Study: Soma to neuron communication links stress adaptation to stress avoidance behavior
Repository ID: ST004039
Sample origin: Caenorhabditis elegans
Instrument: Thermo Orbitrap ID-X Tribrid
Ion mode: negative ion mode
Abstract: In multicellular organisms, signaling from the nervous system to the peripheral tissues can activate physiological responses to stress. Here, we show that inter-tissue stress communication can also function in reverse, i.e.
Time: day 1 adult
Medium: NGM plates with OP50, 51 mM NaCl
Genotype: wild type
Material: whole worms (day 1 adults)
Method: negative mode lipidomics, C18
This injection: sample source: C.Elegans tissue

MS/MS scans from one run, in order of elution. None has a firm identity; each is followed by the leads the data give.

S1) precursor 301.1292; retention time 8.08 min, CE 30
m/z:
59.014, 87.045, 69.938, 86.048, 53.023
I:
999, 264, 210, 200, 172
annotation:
C2H3O2-, C4H7O2-, -, -, -
-> Best ion formula, uncertain: C14H21O7-. The spectrum may be mixed.

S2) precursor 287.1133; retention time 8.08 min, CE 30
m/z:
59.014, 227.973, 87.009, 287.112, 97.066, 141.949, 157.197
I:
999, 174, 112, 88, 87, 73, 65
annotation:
C2H3O2-, -, C3H3O3-, precursor, C6H9O-, -, -
-> Best ion formula, uncertain: C13H19O7-. The spectrum may be mixed.

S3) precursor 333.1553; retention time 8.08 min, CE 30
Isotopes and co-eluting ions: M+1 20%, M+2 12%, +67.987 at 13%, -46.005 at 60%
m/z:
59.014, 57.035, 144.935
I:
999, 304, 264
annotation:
C2H3O2-, C3H5O-, -
-> Composition C15H25O8-; not identified further. A better scan would help confirm this.

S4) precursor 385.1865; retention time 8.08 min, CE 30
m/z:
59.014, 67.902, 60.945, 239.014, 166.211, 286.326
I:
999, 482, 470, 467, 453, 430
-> Composition C19H29O8-; not identified further. A better scan would help confirm this. Much of the strong signal is not assigned to this ion. The spectrum may be mixed.

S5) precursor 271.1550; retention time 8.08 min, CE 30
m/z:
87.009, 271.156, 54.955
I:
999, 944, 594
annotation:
C3H3O3-, precursor, -
-> Composition C14H23O5-; not identified further. A better scan would help confirm this. The spectrum may be mixed.

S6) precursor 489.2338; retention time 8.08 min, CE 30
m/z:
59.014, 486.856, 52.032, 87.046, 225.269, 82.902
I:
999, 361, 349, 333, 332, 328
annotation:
C2H3O2-, -, -, C4H7O2-, -, -
-> Composition C23H37O11-; not identified further. A better scan would help confirm this. The spectrum may be mixed.

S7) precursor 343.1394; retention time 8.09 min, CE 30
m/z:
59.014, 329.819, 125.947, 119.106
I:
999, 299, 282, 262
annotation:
C2H3O2-, -, -, -
-> Best ion formula, uncertain: C16H23O8-. The spectrum may be mixed.

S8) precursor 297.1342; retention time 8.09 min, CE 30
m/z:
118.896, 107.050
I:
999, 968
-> Composition C15H21O6-; not identified further. A better scan would help confirm this. The spectrum may be mixed.

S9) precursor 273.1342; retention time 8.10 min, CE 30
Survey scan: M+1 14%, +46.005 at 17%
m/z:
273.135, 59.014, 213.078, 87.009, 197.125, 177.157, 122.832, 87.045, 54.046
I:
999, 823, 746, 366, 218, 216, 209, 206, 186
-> Composition C13H21O6-; not identified further.

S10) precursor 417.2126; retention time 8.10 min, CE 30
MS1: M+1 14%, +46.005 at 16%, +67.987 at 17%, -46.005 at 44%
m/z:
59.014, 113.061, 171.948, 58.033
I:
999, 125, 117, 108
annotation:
C2H3O2-, C6H9O2-, -, -
-> Composition C20H33O9-; not identified further. A better scan would help confirm this.

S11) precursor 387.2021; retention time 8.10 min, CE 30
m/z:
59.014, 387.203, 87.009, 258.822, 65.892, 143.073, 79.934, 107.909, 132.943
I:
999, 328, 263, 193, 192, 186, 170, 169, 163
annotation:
C2H3O2-, precursor, C3H3O3-, -, -, -, -, -, -
-> Composition C19H31O8-; not identified further. A better scan would help confirm this. The spectrum may be mixed.

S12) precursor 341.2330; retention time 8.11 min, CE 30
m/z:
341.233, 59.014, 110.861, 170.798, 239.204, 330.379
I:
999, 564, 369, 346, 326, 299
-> Best ion formula, uncertain: C19H33O5-. The spectrum may be mixed.

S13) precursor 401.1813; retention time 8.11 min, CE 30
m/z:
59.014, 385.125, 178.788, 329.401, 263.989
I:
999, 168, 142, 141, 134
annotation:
C2H3O2-, -, -, -, -
-> Best ion formula, uncertain: C19H29O9-. The spectrum may be mixed.

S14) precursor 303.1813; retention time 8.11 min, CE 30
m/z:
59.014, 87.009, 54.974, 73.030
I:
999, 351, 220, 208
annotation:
C2H3O2-, C3H3O3-, -, C3H5O2-
-> Best ion formula, uncertain: C15H27O6-. The spectrum may be mixed.

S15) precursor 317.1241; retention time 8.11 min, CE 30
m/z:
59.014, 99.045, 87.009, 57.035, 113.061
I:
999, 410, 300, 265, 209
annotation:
C2H3O2-, C5H7O2-, C3H3O3-, C3H5O-, C6H9O2-
-> Best ion formula, uncertain: C14H21O8-. The spectrum may be mixed.
